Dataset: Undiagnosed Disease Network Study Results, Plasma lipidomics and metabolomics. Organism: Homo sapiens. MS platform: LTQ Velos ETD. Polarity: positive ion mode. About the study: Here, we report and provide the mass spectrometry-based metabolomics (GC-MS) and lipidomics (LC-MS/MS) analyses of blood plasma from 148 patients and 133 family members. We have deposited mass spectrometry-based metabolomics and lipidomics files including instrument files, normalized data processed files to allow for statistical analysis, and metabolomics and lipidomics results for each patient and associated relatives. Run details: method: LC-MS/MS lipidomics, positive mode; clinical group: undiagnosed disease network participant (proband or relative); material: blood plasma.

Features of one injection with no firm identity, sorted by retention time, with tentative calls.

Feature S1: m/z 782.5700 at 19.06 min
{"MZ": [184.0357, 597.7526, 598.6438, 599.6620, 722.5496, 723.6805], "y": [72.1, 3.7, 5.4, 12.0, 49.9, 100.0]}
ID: Tentative composition C44H81NO8P+. Likely class: Glycerophospholipids. This scan alone may not settle the call. Confidence 0.87.
Fragment ions: 184.0357: C8H8O5+• | 722.5496: C42H77NO6P+ (C2H4O2 lost)

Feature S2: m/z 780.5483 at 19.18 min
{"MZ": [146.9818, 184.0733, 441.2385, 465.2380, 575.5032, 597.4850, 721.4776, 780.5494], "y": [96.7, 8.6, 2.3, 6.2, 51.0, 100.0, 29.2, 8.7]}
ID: C42H80NNaO8P+; most likely C42H80NO8P as [M+Na]+. No structure assigned. Likely class: Glycerophospholipids. Confidence 0.83.
Fragment ions: 146.9818: C2H5NaO4P+ | 465.2380: C23H39NaO6P+ | 721.4776: C39H71NaO8P+ (C3H9N lost) | 780.5494: C42H80NNaO8P+ (precursor)

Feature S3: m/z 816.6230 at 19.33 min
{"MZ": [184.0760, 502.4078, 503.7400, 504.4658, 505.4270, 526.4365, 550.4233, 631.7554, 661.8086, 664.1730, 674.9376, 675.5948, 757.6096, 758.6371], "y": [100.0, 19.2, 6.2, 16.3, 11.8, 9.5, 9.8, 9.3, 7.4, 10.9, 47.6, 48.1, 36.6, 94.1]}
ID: Tentative composition C44H87N3O8P+. Another ion of the same compound would help confirm this.

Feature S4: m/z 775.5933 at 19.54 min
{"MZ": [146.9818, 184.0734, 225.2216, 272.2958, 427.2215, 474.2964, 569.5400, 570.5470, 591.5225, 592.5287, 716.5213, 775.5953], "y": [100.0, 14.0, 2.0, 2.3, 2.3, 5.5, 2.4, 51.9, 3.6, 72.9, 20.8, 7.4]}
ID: Tentative composition C42H84N2O8P+. This scan alone may not settle the call. Confidence 0.78.
Fragment ions: 184.0734: C5H15NO4P+ | 474.2964: C24H45NO6P+ | 570.5470: C35H72NO4+ | 592.5287: C37H70NO4+ (C5H14NO4P lost) | 716.5213: C39H75NO8P+ (C3H9N lost) | 775.5953: C42H84N2O8P+ (precursor)

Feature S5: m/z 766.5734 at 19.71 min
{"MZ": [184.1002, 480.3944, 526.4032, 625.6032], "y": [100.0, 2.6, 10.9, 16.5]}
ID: Tentatively the lipid PC 36:3 (C44H82NO8P, [M+H-H2O]+). This scan alone may not settle the call. Confidence 0.69.
Fragment ions: 526.4032: C30H57NO4P+

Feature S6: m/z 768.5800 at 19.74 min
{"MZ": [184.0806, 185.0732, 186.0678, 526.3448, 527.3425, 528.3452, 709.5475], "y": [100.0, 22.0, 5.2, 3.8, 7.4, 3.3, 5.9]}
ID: Tentative composition C44H81NO7P+. The selected precursor is its M+2 isotope peak.

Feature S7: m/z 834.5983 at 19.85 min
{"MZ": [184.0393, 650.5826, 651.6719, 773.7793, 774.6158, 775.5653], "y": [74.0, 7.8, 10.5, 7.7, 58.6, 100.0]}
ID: C48H85NO8P+; most likely C48H84NO8P as [M+H]+. No structure assigned. This scan alone may not settle the call. Confidence 0.73.
Fragment ions: 184.0393: C11H6NO2+ | 775.5653: C46H80O7P+ (C2H5NO lost)

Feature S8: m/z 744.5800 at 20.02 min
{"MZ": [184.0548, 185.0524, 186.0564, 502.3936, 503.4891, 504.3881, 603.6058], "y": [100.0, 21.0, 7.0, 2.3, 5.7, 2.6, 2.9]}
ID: Tentative composition C42H81NO7P+. The selected precursor is its M+2 isotope peak.

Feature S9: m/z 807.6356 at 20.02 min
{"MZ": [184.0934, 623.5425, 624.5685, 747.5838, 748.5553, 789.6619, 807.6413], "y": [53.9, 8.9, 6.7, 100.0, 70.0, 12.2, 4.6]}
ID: Tentative composition C47H88N2O6P+. This scan alone may not settle the call.

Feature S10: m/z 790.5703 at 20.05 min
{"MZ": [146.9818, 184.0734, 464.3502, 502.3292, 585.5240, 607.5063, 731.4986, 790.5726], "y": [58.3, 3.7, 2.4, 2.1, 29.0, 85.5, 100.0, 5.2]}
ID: C44H82NNaO7P+; most likely C44H82NO7P as [M+Na]+. No structure assigned. Likely class: Glycerophospholipids. Confidence 0.75.
Fragment ions: 146.9818: C2H5NaO4P+ | 731.4986: C41H73NaO7P+ (C3H9N lost) | 790.5726: C44H82NNaO7P+ (precursor)

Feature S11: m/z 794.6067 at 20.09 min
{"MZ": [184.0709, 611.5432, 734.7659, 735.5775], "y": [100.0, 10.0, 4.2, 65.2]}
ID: Tentative composition C46H85NO7P+.

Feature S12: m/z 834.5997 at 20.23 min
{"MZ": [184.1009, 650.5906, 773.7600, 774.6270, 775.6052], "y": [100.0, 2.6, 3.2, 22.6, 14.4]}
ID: Ion formula C48H85NO8P+; adduct and structure open. Likely class: Glycerophospholipids. This scan alone may not settle the call. Confidence 0.93.

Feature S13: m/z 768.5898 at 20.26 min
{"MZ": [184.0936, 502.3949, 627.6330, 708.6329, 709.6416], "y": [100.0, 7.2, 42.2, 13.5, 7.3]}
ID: Tentative composition C44H83NO7P+. This scan alone may not settle the call.

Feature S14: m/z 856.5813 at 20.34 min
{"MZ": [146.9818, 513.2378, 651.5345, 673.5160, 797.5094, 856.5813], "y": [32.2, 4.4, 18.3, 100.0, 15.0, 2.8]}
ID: Tentatively the lipid PC 40:6 (C48H84NO8P, [M+Na]+). Confidence 0.61.
Fragment ions: 146.9818: C2H5NaO4P+ | 513.2378: C27H39NaO6P+ | 797.5094: C45H75NaO8P+ (C3H9N lost) | 856.5813: C48H84NNaO8P+ (precursor)

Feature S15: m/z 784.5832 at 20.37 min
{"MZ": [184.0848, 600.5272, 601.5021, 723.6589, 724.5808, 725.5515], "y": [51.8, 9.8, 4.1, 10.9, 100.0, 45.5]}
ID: Tentative composition C44H83NO8P+. This scan alone may not settle the call.

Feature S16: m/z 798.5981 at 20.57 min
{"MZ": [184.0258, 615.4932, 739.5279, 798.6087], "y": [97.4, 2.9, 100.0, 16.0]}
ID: Tentative composition C45H85NO8P+. This scan alone may not settle the call. Confidence 0.79.
Fragment ions: 739.5279: C42H76O8P+ (C3H9N lost) | 798.6087: C45H85NO8P+ (precursor)

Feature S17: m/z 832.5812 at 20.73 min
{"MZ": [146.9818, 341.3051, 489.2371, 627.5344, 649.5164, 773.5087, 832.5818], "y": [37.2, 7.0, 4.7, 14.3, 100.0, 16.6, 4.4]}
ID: Tentatively the lipid PC 38:4 (C46H84NO8P, [M+Na]+). Confidence 0.50.
Fragment ions: 146.9818: C2H5NaO4P+ | 341.3051: C21H41O3+ | 489.2371: C25H39NaO6P+ | 773.5087: C43H75NaO8P+ (C3H9N lost) | 832.5818: C46H84NNaO8P+ (precursor)

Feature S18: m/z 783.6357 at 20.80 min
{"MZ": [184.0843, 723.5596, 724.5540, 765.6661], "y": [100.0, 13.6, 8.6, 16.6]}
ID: Probably SM 40:3;O2, C45H87N2O6P, as [M+H]+. This scan alone may not settle the call. Confidence 0.86.
Fragment ions: 184.0843: C8H12N2O3+• | 723.5596: C42H78NO6P+•

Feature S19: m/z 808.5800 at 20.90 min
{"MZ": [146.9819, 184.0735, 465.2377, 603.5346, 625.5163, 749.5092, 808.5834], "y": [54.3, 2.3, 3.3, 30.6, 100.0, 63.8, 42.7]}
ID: Tentative composition C44H84NNaO8P+. Likely class: Glycerophospholipids. Confidence 0.64.
Fragment ions: 146.9819: C2H5NaO4P+ | 749.5092: C41H75NaO8P+ (C3H9N lost) | 808.5834: C44H84NNaO8P+ (precursor)

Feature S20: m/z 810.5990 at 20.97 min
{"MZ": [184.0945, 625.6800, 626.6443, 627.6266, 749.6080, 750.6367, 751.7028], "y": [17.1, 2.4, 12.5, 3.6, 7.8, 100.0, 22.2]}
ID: Tentative composition C46H85NO8P+. Much of the strong signal is not assigned to this ion.

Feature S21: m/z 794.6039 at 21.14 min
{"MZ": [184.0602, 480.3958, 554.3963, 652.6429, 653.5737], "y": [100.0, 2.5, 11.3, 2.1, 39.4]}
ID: Tentatively the lipid PC O-38:5 (C46H84NO7P, [M+H]+). This scan alone may not settle the call. Confidence 0.67.
Fragment ions: 184.0602: C8H10NO4+ | 554.3963: C31H57NO5P+

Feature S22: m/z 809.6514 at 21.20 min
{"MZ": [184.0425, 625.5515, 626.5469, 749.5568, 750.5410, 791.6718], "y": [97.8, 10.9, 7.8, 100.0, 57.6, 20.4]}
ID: Tentative composition C47H90N2O6P+. This scan alone may not settle the call. Much of the strong signal is not assigned to this ion.

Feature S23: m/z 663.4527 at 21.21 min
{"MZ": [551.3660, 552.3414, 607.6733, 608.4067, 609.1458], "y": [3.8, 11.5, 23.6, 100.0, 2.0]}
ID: Ion formula C42H64O4P+; adduct and structure open. This scan alone may not settle the call. Much of the strong signal is not assigned to this ion.

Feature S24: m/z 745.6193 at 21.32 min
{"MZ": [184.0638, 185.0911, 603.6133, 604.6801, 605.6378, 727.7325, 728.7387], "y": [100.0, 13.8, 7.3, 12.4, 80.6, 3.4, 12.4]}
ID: Tentative composition C42H86N2O6P+. This scan alone may not settle the call.

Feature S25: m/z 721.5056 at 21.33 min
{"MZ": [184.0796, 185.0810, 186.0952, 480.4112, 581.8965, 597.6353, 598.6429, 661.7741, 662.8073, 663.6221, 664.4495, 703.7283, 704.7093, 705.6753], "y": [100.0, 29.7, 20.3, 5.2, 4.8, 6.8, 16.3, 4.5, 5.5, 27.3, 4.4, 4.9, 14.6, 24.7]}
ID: Tentative composition C38H73O12+. This scan alone may not settle the call. Much of the strong signal is not assigned to this ion.

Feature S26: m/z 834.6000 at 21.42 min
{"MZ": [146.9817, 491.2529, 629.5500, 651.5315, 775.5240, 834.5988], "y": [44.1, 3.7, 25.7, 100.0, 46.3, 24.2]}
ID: Tentative composition C46H86NNaO8P+. Likely class: Glycerophospholipids. Confidence 0.59.
Fragment ions: 146.9817: C2H5NaO4P+ | 775.5240: C43H77NaO8P+ (C3H9N lost) | 834.5988: C46H86NNaO8P+ (precursor)

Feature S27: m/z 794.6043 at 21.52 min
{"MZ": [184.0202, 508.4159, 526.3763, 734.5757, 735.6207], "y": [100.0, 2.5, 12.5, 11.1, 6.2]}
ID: Tentative composition C46H85NO7P+. Much of the strong signal is not assigned to this ion.

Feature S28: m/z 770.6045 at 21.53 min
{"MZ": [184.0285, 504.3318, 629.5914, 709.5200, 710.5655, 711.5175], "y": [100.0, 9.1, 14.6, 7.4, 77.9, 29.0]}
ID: Tentative composition C44H85NO7P+.

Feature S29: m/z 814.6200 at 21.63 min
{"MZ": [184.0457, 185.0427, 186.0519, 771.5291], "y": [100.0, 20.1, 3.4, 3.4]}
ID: Tentative composition C46H87NO8P+. The selected precursor is its M+2 isotope peak.
